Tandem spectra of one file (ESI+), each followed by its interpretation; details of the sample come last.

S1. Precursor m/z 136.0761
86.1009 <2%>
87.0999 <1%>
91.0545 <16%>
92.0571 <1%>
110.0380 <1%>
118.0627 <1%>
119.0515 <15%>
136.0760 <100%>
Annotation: Ion formula C8H10NO+; adduct and structure open. A better scan would help confirm this. tR 32 s.

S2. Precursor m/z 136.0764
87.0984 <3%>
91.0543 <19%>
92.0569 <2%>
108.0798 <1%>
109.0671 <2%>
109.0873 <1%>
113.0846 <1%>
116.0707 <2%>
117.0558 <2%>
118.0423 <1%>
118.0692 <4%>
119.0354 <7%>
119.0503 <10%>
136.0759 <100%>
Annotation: Mass differences fit NH3 to 119.0503, HF to 116.0707, CH3NO to 91.0543. By mass alone: 116.0707 C5H10NO2+, 91.0543 C7H7+. Formula: undetermined. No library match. tR 33 s.

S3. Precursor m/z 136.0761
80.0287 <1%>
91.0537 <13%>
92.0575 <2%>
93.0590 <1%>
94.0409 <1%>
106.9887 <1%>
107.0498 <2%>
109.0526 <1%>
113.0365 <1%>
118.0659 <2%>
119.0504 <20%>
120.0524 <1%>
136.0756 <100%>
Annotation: Ion formula C8H10NO+; adduct and structure open. A better scan would help confirm this. tR 34 s.

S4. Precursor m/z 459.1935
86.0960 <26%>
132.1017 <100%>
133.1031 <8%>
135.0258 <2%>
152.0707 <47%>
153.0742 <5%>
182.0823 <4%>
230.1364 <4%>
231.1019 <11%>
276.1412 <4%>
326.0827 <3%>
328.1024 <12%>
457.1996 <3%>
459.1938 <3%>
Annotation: By mass alone: 152.0707 C8H10NO2+, 132.1017 C6H14NO2+. Formula: undetermined. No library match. tR 36 s.

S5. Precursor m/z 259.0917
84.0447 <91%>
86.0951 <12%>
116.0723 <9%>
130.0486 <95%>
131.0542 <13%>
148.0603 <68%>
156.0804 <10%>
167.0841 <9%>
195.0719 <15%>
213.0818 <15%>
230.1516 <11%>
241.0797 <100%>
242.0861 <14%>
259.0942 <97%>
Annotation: The ion at 130.0486 would be the monomer if this is a proton-bound dimer. Mass differences fit C5H7NO3 to 130.0486. By mass alone: 84.0447 C4H6NO+. Formula: undetermined. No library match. tR 36 s.

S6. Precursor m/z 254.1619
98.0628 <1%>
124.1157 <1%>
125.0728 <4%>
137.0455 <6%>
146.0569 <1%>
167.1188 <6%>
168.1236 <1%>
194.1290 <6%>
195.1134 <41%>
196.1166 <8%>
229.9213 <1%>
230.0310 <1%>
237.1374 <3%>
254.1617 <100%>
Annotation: Tentatively Verpacamide A, NC(N)=NCCCC1NC(=O)C2CCCN2C1=O or a related isomer (C11H19N5O2, [M+H]+). Class: Carboxylic acids and derivatives. tR 38 s.
Peak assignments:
  254.1617 = C11H20N5O2+ (precursor)
  195.1134 = C10H15N2O2+ loss of CH5N3
  194.1290 = C10H16N3O+ loss of CH4N2O
  167.1188 = C9H15N2O+ loss of C2H5N3O
  137.0455 = C5H5N4O+ loss of C6H15NO
Structure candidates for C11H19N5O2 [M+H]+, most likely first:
  0.57 Verpacamide A, NC(N)=NCCCC1NC(=O)C2CCCN2C1=O
  0.43 not listed

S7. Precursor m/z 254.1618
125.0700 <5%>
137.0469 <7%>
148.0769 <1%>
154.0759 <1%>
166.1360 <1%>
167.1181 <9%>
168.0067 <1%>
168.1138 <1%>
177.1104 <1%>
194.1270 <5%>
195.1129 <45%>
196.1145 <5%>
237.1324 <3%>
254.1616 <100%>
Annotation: Tentatively Verpacamide A, NC(N)=NCCCC1NC(=O)C2CCCN2C1=O or a related isomer (C11H19N5O2, [M+H]+). Class: Carboxylic acids and derivatives. tR 39 s.
Peak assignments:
  254.1616 = C11H20N5O2+ (precursor)
  195.1129 = C10H15N2O2+ loss of CH5N3
  167.1181 = C9H15N2O+ loss of C2H5N3O
  137.0469 = C5H5N4O+ loss of C6H15NO
Structure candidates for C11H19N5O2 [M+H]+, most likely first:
  0.57 Verpacamide A, NC(N)=NCCCC1NC(=O)C2CCCN2C1=O
  0.43 not listed

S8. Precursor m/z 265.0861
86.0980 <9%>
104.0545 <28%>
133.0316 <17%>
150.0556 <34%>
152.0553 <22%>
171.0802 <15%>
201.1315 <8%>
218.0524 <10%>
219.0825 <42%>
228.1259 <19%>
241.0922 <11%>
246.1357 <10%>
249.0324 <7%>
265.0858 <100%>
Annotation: Best ion formula, uncertain: C9H17N2O5S+. A better scan would help confirm this. tR 40 s.

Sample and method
Source: Homo sapiens
Acquired on: maXis impact HD
Preparation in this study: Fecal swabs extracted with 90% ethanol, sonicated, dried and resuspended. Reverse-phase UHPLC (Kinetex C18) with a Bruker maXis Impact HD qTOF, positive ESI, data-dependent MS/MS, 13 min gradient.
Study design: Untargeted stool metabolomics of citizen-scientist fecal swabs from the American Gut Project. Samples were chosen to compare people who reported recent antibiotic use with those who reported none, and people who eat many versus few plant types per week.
Extract: 90% ethanol-water
Method: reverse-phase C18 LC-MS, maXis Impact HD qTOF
Material: stool (fecal swab)
Study: American Gut Phase 1 - Metabolomics
MassIVE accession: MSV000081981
